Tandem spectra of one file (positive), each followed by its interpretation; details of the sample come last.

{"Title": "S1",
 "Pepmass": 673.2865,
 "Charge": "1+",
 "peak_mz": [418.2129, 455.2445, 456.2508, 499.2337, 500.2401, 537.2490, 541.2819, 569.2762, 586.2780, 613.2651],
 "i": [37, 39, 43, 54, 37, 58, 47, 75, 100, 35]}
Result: Precursor loses C2H4O2 to 613.2651. Likely formula C36H40N4O9 ([M+H]+, ion C36H41N4O9+). Estimated probability 0.76. It comes off at 18.0 min.

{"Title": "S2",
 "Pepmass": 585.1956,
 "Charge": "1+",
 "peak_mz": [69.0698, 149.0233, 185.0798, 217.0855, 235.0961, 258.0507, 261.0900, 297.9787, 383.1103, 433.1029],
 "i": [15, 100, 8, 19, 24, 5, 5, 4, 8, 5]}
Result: Likely formula C30H32O12 ([M+H]+, ion C30H33O12+). Class: Carboxylic acids and derivatives. Estimated probability 0.80. It comes off at 18.1 min.

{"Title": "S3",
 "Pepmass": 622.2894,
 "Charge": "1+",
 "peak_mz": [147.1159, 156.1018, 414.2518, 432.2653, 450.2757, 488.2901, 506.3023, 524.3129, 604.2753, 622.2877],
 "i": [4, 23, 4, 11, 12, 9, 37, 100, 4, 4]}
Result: Precursor loses H3PO4 to 524.3129. Low-mass fragments fit 156.1018 C8H14NO2+. It comes off at 18.1 min.

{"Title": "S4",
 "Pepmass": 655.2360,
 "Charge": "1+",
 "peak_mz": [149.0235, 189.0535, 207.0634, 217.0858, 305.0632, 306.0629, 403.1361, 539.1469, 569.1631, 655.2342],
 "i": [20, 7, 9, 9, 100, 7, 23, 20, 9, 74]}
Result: Likely formula C32H40O13 ([M+Na]+, ion C32H40NaO13+). Estimated probability 0.81. It comes off at 18.1 min.

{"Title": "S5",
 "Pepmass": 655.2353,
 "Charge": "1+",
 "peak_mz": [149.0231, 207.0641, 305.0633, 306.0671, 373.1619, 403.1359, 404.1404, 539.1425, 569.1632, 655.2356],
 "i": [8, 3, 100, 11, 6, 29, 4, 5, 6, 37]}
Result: Best ion formula, uncertain: C32H40NaO13+. Estimated probability 0.69. It comes off at 18.2 min.

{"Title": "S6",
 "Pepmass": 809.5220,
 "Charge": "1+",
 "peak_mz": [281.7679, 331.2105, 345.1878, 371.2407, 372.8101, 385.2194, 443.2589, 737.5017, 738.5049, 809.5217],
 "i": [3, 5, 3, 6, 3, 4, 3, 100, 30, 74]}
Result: Best ion formula, uncertain: C39H78NaO15+. Another ion of the same compound would help confirm this. Estimated probability 0.74. It comes off at 18.2 min.

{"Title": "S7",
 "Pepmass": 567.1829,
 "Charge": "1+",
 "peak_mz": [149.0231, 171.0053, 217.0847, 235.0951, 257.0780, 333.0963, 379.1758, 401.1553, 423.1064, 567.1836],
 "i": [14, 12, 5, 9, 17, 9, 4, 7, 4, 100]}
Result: Likely formula C28H32O11 ([M+Na]+, ion C28H32NaO11+). Estimated probability 0.83. It comes off at 18.2 min.

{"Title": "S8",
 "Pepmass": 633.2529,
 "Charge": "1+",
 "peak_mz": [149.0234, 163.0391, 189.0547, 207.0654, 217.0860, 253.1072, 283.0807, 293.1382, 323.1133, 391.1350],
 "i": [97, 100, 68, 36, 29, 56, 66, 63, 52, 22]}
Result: Best ion formula, uncertain: C32H41O13+. Estimated probability 0.65. It comes off at 18.2 min.

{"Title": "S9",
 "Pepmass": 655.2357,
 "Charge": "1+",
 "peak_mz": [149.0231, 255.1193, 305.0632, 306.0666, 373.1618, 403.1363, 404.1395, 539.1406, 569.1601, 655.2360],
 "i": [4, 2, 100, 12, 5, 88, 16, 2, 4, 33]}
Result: Best ion formula, uncertain: C32H40NaO13+. Estimated probability 0.69. It comes off at 18.3 min.

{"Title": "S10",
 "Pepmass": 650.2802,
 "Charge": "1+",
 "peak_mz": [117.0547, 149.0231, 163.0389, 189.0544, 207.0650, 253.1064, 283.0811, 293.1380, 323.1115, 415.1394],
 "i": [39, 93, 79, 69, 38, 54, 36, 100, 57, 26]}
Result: Likely formula C32H40O13 ([M+NH4]+, ion C32H44NO13+). Estimated probability 0.81. It comes off at 18.3 min.

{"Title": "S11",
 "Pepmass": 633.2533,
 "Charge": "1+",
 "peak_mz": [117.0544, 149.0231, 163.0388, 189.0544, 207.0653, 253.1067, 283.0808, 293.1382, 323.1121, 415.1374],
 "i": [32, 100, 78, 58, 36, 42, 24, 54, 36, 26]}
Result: Best ion formula, uncertain: C32H41O13+. Estimated probability 0.65. It comes off at 18.3 min.

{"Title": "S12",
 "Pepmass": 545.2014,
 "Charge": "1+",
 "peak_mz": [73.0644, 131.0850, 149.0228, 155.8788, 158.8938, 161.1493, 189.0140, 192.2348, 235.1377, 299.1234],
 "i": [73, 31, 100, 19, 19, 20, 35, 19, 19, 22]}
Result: Likely formula C28H32O11 ([M+H]+, ion C28H33O11+). Class: Benzene and substituted derivatives. Another ion of the same compound would help confirm this. Estimated probability 0.89. It comes off at 18.4 min.

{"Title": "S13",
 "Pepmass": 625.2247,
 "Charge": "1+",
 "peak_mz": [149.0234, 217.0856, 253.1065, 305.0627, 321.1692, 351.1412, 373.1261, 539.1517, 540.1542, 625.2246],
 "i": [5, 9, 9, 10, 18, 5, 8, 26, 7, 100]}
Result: Best ion formula, uncertain: C31H38NaO12+. Estimated probability 0.53. It comes off at 18.6 min.

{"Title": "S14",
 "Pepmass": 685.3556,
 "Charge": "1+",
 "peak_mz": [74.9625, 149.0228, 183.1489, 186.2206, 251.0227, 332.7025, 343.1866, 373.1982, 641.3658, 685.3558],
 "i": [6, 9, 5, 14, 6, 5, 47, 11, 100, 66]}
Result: Precursor loses CO2 to 641.3658. Likely formula C36H54O11 ([M+Na]+, ion C36H54NaO11+). Estimated probability 0.79. It comes off at 18.7 min.

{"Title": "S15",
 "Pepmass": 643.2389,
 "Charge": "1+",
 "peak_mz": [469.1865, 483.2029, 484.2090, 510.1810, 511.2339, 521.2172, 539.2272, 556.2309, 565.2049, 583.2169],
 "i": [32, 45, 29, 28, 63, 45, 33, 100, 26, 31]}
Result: Precursor loses C2H4O2 to 583.2169. Likely formula C34H34N4O9 ([M+H]+, ion C34H35N4O9+). Estimated probability 0.80. It comes off at 18.8 min.

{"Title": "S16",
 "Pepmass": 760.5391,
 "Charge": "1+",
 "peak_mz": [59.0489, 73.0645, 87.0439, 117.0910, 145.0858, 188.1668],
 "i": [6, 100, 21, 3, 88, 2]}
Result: Low-mass fragments fit 145.0858 C7H13O3+, 87.0439 C4H7O2+, 73.0645 C4H9O+, 59.0489 C3H7O+. It comes off at 19.0 min.

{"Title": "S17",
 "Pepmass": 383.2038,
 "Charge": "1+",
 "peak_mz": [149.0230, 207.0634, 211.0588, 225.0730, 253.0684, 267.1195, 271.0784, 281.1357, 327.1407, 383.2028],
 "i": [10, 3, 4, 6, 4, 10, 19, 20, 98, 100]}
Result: Precursor loses C4H8 to 327.1407. Likely Tributyl citrate, CCCCOC(=O)CC(O)(CC(=O)OCCCC)C(=O)OCCCC (C18H32O7, [M+Na]+). Class: Carboxylic acids and derivatives. Estimated probability 0.86. It comes off at 19.2 min.
Structure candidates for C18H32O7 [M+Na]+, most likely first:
Tributyl citrate, CCCCOC(=O)CC(O)(CC(=O)OCCCC)C(=O)OCCCC, p=0.86
tris(2-methylpropyl) 2-hydroxypropane-1,2,3-tricarboxylate, CC(C)COC(=O)CC(O)(CC(=O)OCC(C)C)C(=O)OCC(C)C, p=0.06
other, p=0.08

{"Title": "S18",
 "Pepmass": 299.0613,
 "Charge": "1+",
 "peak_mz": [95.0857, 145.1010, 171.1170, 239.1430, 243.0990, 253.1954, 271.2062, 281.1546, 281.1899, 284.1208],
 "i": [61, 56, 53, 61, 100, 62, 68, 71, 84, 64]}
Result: Low-mass fragments fit 95.0857 C7H11+. It comes off at 19.2 min.

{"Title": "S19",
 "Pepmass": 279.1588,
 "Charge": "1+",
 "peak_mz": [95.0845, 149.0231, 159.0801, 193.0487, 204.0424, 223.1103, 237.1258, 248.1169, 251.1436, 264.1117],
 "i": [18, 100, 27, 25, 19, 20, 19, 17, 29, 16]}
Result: The ion is C16H23O4+. It comes off at 19.2 min.

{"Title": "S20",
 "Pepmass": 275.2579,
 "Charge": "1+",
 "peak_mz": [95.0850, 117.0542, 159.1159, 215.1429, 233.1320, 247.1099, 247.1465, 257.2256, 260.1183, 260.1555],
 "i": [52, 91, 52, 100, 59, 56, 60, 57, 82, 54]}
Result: The ion is C16H35O3+. A better scan would help confirm this. It comes off at 19.9 min.

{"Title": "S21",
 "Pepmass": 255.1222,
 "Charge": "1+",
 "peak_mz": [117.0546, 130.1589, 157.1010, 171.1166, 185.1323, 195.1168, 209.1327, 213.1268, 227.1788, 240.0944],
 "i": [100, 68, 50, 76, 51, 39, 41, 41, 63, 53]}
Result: The ion is C13H19O5+. A better scan would help confirm this. It comes off at 20.0 min.

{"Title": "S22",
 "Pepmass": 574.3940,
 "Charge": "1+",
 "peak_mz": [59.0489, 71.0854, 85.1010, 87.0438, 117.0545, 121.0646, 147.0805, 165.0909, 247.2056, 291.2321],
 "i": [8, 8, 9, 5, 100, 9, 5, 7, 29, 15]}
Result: [M+NH4]+ of C30H52O9; a weak lead is CCCCCCCCCc1ccc(OCCOCCOCCOCCOCCOCCOCC(=O)OC)cc1 or something close to it. Class: Phenol ethers. Estimated probability 0.53. It comes off at 20.2 min.
Structure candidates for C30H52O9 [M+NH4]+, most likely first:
CCCCCCCCCc1ccc(OCCOCCOCCOCCOCCOCCOCC(=O)OC)cc1, p=0.41
CCCCCCCCCc1ccc(OCCOCCOCCOCCOCCOCCOCCC(=O)O)cc1, p=0.19
other, p=0.40

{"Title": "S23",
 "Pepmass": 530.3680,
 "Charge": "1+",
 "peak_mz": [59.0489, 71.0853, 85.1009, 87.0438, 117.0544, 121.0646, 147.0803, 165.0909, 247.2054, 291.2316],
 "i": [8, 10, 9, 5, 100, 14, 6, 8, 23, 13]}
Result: [M+NH4]+ of C28H48O8; a weak lead is CCCCCCCCCc1ccc(OCCOCCOCCOCCOCCOCC(=O)OC)cc1 or something close to it. Estimated probability 0.51. It comes off at 20.3 min.
Structure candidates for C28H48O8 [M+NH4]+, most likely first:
CCCCCCCCCc1ccc(OCCOCCOCCOCCOCCOCC(=O)OC)cc1, p=0.27
CCCCCCC(C)(C)c1ccc(OCCOCCOCCOCCOCCOCC(=O)OC)cc1 (in silico), p=0.09
other, p=0.64

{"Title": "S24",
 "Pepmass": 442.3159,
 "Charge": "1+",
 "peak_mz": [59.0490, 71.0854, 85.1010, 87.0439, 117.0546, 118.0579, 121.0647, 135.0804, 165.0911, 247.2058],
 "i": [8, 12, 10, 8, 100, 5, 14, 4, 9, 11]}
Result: [M+NH4]+ of C24H40O6; a weak lead is CCCCCCCCCc1ccc(OCCOCCOCCOCC(=O)OC)cc1 or something close to it. Class: Phenol ethers. Estimated probability 0.52. It comes off at 20.4 min.
Structure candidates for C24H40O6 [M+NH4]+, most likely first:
CCCCCCCCCc1ccc(OCCOCCOCCOCC(=O)OC)cc1, p=0.43
CCCCCCC(C)(C)c1ccc(OCCOCCOCCOCC(=O)OC)cc1 (in silico), p=0.04
other, p=0.53

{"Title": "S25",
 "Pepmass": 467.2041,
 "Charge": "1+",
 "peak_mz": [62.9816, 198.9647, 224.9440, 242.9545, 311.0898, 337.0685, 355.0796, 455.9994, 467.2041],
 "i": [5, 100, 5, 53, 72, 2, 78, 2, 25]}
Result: Candidate ion formulas, none certain: C19H35N2O9S+, score 0.10. It comes off at 20.5 min.

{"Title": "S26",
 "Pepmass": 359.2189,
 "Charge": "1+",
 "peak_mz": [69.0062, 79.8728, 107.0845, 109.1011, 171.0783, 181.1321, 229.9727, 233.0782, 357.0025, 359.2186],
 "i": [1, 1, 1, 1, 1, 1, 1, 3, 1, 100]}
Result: The ion is C20H32NaO4+. It comes off at 20.5 min.

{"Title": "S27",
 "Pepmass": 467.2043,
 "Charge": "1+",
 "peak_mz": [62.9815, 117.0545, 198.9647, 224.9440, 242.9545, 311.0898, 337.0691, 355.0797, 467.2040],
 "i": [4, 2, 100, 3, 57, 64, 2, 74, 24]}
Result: Candidate ion formulas, none certain: C19H35N2O9S+, score 0.15. It comes off at 20.6 min.

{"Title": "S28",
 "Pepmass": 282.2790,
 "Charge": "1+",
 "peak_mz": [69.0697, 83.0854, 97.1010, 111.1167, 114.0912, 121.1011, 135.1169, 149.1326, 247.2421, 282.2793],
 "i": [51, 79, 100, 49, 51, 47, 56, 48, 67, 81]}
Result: Precursor loses H2O + NH3 to 247.2421. A weak lead: FA 18:1 amide, C18H35NO, [M+H]+. Estimated probability 0.52. It comes off at 20.6 min.

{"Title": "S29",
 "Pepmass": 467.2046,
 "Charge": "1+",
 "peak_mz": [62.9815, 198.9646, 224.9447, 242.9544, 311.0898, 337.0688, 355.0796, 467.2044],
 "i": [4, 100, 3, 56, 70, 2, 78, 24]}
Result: Candidate ion formulas, none certain: C19H35N2O9S+, score 0.26. It comes off at 20.7 min.

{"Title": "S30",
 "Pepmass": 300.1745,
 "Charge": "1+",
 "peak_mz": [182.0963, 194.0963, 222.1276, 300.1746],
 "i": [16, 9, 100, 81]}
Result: Precursor loses C6H6 to 222.1276. Likely formula C22H21N ([M+H]+, ion C22H22N+). Estimated probability 0.86. It comes off at 20.7 min.

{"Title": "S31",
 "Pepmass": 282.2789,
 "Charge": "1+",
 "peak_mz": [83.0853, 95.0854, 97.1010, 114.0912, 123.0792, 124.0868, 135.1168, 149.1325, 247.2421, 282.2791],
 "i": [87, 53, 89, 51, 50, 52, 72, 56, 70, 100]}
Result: Precursor loses H2O + NH3 to 247.2421. A weak lead: FA 18:1 amide, C18H35NO, [M+H]+. Estimated probability 0.51. It comes off at 20.8 min.

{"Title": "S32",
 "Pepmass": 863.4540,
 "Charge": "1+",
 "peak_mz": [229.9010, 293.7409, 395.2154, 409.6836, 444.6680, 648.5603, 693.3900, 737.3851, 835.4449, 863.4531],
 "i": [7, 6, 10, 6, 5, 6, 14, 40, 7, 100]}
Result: The ion is C47H68NaO13+. Another ion of the same compound would help confirm this. It comes off at 21.1 min.

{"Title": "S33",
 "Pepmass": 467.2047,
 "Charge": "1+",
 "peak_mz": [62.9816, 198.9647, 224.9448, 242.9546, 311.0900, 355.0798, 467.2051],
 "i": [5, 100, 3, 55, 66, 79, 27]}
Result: Candidate ion formulas, none certain: C19H35N2O9S+, score 0.27. It comes off at 21.1 min.

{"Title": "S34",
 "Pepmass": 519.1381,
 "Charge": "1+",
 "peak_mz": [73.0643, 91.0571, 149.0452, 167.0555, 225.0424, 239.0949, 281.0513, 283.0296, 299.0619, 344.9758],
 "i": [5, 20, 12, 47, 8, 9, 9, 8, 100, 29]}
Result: Likely siloxane background ion. Estimated probability 0.95. It comes off at 21.1 min.

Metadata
Source given for the study: environmental samples
MS platform: Q Exactive
Preparation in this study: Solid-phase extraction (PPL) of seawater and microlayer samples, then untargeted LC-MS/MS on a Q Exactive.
Material: dissolved organic matter
Extract: solid-phase extraction (PPL)
Setting: seaspray mesocosm
Dataset: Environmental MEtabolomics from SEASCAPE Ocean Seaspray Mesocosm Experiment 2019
